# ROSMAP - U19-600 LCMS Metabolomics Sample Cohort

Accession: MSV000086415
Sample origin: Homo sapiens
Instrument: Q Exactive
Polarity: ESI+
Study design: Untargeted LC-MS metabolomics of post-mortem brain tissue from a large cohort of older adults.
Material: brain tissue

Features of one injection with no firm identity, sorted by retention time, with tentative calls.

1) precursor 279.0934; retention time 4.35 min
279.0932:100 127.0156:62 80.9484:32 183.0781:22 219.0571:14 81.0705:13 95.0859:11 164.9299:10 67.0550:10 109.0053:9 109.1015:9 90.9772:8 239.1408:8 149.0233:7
Tentative composition C18H16OP+. This scan alone may not settle the call. Much of the strong signal is not assigned to this ion.

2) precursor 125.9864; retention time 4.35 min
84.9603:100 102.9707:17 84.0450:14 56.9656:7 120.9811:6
Probably not a sample metabolite as such: calcium adduct ion, CaC3H4NO2+. Confidence 0.65.

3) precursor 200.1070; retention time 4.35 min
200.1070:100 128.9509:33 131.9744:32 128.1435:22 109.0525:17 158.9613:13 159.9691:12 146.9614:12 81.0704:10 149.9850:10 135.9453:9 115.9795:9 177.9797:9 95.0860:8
Tentative composition C13H14NO+. The call may need more than this one scan.
